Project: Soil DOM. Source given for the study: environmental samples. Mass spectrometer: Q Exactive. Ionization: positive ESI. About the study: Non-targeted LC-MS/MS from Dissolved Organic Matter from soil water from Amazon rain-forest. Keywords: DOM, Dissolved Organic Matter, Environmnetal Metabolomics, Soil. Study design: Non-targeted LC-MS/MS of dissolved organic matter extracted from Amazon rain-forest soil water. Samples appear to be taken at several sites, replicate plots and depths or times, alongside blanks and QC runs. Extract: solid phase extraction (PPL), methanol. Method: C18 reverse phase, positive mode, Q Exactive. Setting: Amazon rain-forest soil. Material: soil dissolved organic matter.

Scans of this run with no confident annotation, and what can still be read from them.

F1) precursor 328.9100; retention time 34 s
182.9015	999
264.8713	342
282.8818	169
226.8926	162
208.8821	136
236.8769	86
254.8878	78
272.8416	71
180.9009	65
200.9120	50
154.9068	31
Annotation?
Reads as inorganic or metal-containing ion.

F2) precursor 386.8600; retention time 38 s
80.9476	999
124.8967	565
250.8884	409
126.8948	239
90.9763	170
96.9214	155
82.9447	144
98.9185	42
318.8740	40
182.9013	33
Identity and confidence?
Reads as inorganic or metal-containing ion.

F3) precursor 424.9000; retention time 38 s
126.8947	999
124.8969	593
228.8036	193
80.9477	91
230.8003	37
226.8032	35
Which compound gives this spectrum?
Reads as inorganic or metal-containing ion.

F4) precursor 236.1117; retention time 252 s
159.0645	999	C7H11O4+ (loss of C2H7NO2)
147.0645	505	C6H11O4+ (loss of C3H7NO2)
129.0539	420	C6H9O3+
111.0437	266	C6H7O2+
101.0594	214	C5H9O2+
154.0314	32
Identity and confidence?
[M+NH4]+ of C9H14O6; probably triacetin, CC(=O)OCC(COC(C)=O)OC(C)=O or a near isomer.
Ranked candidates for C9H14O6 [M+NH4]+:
- triacetin, CC(=O)OCC(COC(C)=O)OC(C)=O, p=36%
- 1,1-diacetyloxypropan-2-yl acetate, CC(=O)OC(C)C(OC(C)=O)OC(C)=O, p=4%
- other, p=60%

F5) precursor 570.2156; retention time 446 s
209.0795	999	C11H13O4+
553.1880	878	C26H33O13+ (loss of NH3)
475.1565	638	C24H27O10+ (loss of C2H9NO3)
535.1764	443
307.1166	401	C16H19O6+
261.1110	346	C15H17O4+
217.0851	339	C13H13O3+
83.0489	334	C5H7O+
201.0900	318	C13H13O2+
289.1067	296	C16H17O5+
243.1000	257	C15H15O3+
259.0963	232	C15H15O4+
271.0945	140	C16H15O4+
493.1692	132	C24H29O11+ (loss of C2H7NO2)
231.0992	123
447.1632	119	C23H27O9+
173.0960	110	C12H13O+
277.1072	101
325.1244	97
229.0856	92	C14H13O3+
215.1067	92	C14H15O2+
153.0903	92	C9H13O2+
Identity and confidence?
Best ion formula, uncertain: C26H36NO13+.

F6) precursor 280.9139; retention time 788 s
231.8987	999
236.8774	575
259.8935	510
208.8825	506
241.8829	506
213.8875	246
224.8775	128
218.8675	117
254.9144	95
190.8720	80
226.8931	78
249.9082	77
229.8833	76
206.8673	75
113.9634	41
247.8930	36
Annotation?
Reads as inorganic or metal-containing ion.
